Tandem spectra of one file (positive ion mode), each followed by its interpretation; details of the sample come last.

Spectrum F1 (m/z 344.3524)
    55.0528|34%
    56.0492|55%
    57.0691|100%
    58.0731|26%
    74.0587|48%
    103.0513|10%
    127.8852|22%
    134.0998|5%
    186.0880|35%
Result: Tentative composition C21H46NO2+. This scan alone may not settle the call. Elutes at 4.5 min.

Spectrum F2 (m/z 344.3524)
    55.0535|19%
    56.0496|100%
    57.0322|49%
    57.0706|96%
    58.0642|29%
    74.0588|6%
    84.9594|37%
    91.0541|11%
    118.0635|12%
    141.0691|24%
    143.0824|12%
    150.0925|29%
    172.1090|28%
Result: Tentative composition C21H46NO2+. Elutes at 4.5 min.
Possible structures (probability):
  tetradecyl heptanoate, CCCCCCCCCCCCCCOC(=O)CCCCCC as [M+NH4]+ 11%
  Pentadecyl hexanoate, CCCCCCCCCCCCCCCOC(=O)CCCCC as [M+NH4]+ 4%
  3-(octadecoxyamino)propan-1-ol, CCCCCCCCCCCCCCCCCCONCCCO as [M+H]+ 4%
  other 81%
Annotated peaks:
  58.0642 = C3H8N+
  57.0706 = C4H9+
  56.0496 = C3H6N+
  55.0535 = C4H7+

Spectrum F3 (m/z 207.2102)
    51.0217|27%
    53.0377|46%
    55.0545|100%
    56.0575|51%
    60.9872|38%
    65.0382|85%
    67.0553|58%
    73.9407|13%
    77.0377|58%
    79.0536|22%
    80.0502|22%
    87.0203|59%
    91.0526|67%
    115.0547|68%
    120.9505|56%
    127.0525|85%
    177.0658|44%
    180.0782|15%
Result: Composition C15H27+; not identified further. This scan alone may not settle the call. Much of the strong signal is not assigned to this ion. Elutes at 4.5 min.

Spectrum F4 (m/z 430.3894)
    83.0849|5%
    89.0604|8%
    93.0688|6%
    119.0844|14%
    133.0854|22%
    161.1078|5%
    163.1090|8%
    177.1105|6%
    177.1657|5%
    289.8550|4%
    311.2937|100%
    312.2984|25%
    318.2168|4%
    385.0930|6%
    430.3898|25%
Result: Tentative composition C25H52NO4+. Elutes at 4.5 min.
Annotated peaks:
  430.3898 = C25H52NO4+ precursor
  311.2937 = C20H39O2+ (C5H13NO2 lost)
  83.0849 = C6H11+

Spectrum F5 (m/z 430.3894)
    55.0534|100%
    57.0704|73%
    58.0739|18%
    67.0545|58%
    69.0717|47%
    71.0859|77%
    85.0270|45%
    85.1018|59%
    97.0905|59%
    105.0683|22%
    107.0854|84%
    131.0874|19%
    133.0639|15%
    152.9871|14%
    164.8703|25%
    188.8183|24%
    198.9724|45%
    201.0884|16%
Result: Tentative composition C25H52NO4+. This scan alone may not settle the call. Elutes at 4.5 min.
Annotated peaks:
  133.0639 = C9H9O+
  107.0854 = C8H11+
  85.1018 = C6H13+
  71.0859 = C5H11+
  67.0545 = C5H7+
  57.0704 = C4H9+
  55.0534 = C4H7+

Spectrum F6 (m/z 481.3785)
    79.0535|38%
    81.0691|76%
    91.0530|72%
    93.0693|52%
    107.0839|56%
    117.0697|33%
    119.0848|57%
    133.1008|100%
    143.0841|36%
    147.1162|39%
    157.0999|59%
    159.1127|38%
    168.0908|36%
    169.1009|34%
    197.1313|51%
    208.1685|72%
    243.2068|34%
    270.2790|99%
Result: Small ions: 169.1009 C13H13+, 159.1127 C7H15N2O2+, 147.1162 C11H15+, 133.1008 C10H13+, 119.0848 C9H11+, 117.0697 C9H9+, 93.0693 C7H9+, 81.0691 C6H9+, 79.0535 C6H7+. Ranked ion formulas (unconfirmed): C31H49N2O2+, score 0.44. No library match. Elutes at 4.5 min.

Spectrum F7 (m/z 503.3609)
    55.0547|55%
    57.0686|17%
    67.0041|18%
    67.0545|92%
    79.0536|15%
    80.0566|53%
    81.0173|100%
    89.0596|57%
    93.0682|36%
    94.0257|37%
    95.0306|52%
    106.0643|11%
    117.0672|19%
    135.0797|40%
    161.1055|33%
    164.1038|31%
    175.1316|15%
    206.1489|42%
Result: Small ions: 106.0643 C7H8N+, 89.0596 C4H9O2+, 79.0536 C6H7+, 67.0545 C5H7+, 55.0547 C4H7+. No formula scored well. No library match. Elutes at 4.5 min.

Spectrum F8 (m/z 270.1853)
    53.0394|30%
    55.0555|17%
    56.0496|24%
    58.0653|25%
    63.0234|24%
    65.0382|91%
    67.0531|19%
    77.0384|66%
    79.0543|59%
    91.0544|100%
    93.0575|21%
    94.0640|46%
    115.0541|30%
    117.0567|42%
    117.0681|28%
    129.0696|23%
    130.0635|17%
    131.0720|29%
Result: C18H24NO+; most likely C18H23NO as [M+H]+. No structure assigned. Elutes at 4.5 min.
Annotated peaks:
  131.0720 = C9H9N+•
  129.0696 = C10H9+ (C8H15NO lost)
  117.0567 = C8H7N+•
  115.0541 = C9H7+ (C9H17NO lost)
  91.0544 = C7H7+ (C11H17NO lost)
  79.0543 = C6H7+ (C12H17NO lost)
  77.0384 = C6H5+ (C12H19NO lost)
  65.0382 = C5H5+
  63.0234 = C5H3+
  58.0653 = C3H8N+
  56.0496 = C3H6N+
  53.0394 = C4H5+

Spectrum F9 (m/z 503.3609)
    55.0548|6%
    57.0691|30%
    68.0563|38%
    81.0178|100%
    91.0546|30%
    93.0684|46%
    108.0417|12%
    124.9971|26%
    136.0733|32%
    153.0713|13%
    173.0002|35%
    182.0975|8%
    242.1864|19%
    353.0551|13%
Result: Small ions: 91.0546 C7H7+, 57.0691 C4H9+, 55.0548 C4H7+. No formula scored well. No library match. Elutes at 4.5 min.

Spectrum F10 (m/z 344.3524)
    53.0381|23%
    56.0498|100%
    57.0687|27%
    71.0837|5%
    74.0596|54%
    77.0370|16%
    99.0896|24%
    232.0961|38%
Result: Tentative composition C21H46NO2+. This scan alone may not settle the call. Elutes at 4.6 min.
Annotated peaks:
  74.0596 = C3H8NO+
  56.0498 = C3H6N+
  53.0381 = C4H5+

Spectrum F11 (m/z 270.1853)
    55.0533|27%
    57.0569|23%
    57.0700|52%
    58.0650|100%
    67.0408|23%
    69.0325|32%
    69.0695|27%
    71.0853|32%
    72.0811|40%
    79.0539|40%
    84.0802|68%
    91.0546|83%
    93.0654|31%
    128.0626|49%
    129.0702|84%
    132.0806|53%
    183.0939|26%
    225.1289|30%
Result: Tentative composition C18H24NO+. Elutes at 4.6 min.
Annotated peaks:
  132.0806 = C9H10N+ (C9H14O lost)
  129.0702 = C10H9+ (C8H15NO lost)
  128.0626 = C10H8+•
  91.0546 = C7H7+ (C11H17NO lost)
  84.0802 = C5H10N+ (C13H14O lost)
  79.0539 = C6H7+ (C12H17NO lost)
  72.0811 = C4H10N+ (C14H14O lost)
  71.0853 = C5H11+ (C13H13NO lost)
  69.0695 = C5H9+
  69.0325 = C4H5O+
  58.0650 = C3H8N+
  57.0700 = C4H9+
  55.0533 = C4H7+

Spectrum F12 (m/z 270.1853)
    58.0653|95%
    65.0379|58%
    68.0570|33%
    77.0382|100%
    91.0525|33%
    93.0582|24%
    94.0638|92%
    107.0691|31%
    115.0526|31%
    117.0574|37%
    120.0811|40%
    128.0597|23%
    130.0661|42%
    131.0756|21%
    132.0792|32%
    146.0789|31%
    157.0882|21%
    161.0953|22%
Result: Tentative composition C18H24NO+. This scan alone may not settle the call. Elutes at 4.6 min.
Annotated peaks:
  161.0953 = C11H13O+ (C7H11N lost)
  157.0882 = C11H11N+•
  120.0811 = C8H10N+ (C10H14O lost)
  117.0574 = C8H7N+•
  93.0582 = C6H7N+•
  77.0382 = C6H5+ (C12H19NO lost)
  65.0379 = C5H5+
  58.0653 = C3H8N+

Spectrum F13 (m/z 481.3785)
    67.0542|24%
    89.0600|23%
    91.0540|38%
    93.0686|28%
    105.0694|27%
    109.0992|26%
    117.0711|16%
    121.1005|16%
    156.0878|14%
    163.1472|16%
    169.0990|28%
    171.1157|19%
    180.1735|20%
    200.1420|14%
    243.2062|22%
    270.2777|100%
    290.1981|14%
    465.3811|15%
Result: Small ions: 163.1472 C12H19+, 121.1005 C9H13+, 105.0694 C8H9+, 91.0540 C7H7+, 89.0600 C4H9O2+, 67.0542 C5H7+. Ranked ion formulas (unconfirmed): C31H49N2O2+, score 0.34. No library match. Elutes at 4.6 min.

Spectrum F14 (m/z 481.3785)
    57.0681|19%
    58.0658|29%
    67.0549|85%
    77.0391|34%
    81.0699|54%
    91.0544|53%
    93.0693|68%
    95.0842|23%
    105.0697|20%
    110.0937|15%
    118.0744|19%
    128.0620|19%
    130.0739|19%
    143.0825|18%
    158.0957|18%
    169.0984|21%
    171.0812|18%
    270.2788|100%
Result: Small ions: 158.0957 C11H12N+, 105.0697 C8H9+, 93.0693 C7H9+, 91.0544 C7H7+, 81.0699 C6H9+, 77.0391 C6H5+, 67.0549 C5H7+, 58.0658 C3H8N+. Ranked ion formulas (unconfirmed): C31H49N2O2+, score 0.43. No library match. Elutes at 4.6 min.

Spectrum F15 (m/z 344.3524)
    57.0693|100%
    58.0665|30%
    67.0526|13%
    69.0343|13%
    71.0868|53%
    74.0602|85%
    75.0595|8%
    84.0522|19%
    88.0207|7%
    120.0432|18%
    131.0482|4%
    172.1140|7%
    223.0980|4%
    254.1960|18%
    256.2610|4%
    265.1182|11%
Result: Tentative composition C21H46NO2+. This scan alone may not settle the call. Elutes at 4.6 min.
Annotated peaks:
  74.0602 = C3H8NO+
  69.0343 = C4H5O+
  57.0693 = C4H9+

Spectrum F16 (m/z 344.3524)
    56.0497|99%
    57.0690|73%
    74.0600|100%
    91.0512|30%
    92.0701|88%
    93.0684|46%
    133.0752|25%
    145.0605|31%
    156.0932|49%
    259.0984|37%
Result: Tentative composition C21H46NO2+. Elutes at 4.6 min.
Possible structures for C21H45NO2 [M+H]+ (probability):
  1-amino-3-octadecoxypropan-2-ol, CCCCCCCCCCCCCCCCCCOCC(O)CN 11%
  2-amino-3-octadecoxypropan-1-ol, CCCCCCCCCCCCCCCCCCOCC(N)CO 7%
  other 82%
Annotated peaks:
  92.0701 = C3H10NO2+
  74.0600 = C3H8NO+
  57.0690 = C4H9+
  56.0497 = C3H6N+

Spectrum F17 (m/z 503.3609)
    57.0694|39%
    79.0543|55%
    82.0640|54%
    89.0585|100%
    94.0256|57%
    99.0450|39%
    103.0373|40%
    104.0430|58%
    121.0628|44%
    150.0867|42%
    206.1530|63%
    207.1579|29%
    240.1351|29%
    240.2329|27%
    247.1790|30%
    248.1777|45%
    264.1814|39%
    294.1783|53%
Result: Small ions: 79.0543 C6H7+, 57.0694 C4H9+. No formula scored well. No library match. Elutes at 4.6 min.

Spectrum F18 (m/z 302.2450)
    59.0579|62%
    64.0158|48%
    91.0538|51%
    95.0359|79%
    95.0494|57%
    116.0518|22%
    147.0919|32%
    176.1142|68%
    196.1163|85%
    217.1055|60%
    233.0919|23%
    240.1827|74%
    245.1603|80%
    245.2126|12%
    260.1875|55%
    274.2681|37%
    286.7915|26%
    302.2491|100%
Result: Small ions: 95.0494 C6H7O+, 91.0538 C7H7+. No formula scored well. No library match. Elutes at 4.6 min.

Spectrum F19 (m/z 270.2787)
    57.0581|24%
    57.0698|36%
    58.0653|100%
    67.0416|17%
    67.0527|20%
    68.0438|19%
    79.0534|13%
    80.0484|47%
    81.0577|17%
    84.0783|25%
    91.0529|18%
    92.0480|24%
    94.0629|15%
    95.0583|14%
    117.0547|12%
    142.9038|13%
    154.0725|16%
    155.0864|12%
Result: Tentative composition C17H36NO+. Elutes at 4.6 min.

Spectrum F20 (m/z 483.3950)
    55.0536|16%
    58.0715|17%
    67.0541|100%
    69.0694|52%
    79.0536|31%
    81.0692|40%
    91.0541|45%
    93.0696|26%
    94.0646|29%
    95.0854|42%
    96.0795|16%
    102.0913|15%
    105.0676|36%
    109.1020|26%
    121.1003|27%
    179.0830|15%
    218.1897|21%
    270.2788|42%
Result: Small ions: 121.1003 C9H13+, 109.1020 C8H13+, 102.0913 C5H12NO+, 95.0854 C7H11+, 94.0646 C6H8N+, 93.0696 C7H9+, 91.0541 C7H7+, 81.0692 C6H9+, 79.0536 C6H7+, 69.0694 C5H9+, 67.0541 C5H7+, 55.0536 C4H7+. Ranked ion formulas (unconfirmed): C31H51N2O2+, score 0.47. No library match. Elutes at 4.6 min.

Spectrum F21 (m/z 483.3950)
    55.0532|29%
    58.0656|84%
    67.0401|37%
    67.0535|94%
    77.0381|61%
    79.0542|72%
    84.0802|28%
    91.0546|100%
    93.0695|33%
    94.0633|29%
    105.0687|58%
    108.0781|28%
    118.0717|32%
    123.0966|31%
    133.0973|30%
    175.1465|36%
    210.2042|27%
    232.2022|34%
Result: Small ions: 133.0973 C5H13N2O2+, 93.0695 C7H9+, 91.0546 C7H7+, 84.0802 C5H10N+, 79.0542 C6H7+, 77.0381 C6H5+, 67.0535 C5H7+, 58.0656 C3H8N+. No formula scored well. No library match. Elutes at 4.6 min.

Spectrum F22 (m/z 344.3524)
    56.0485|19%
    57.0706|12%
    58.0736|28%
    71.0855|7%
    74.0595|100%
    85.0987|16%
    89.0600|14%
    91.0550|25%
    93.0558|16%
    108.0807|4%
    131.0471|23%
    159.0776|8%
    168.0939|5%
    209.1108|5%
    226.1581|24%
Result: Tentative composition C21H46NO2+. Elutes at 4.6 min.
Annotated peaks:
  74.0595 = C3H8NO+
  71.0855 = C5H11+
  57.0706 = C4H9+
  56.0485 = C3H6N+

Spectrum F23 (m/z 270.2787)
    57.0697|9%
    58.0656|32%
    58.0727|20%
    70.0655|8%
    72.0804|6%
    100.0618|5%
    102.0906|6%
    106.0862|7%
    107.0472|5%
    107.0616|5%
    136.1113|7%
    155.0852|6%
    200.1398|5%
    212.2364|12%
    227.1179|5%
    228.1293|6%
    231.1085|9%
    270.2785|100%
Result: C17H36NO+; most likely C17H35NO as [M+H]+. No structure assigned. Elutes at 4.6 min.

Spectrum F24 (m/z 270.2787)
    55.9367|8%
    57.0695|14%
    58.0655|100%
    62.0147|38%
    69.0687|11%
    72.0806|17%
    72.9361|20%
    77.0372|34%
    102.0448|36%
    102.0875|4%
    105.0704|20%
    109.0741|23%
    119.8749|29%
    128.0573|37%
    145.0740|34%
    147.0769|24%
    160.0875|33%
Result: Tentative composition C17H36NO+. Much of the strong signal is not assigned to this ion. Elutes at 4.6 min.

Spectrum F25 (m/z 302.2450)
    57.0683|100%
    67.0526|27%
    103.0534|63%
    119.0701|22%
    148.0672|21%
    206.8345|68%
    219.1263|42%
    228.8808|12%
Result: Small ions: 119.0701 C5H11O3+, 103.0534 C8H7+. No formula scored well. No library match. Elutes at 4.6 min.

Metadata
Organism or sample type: Tunicata
MS platform: 6545 Q-TOF LC/MS
Preparation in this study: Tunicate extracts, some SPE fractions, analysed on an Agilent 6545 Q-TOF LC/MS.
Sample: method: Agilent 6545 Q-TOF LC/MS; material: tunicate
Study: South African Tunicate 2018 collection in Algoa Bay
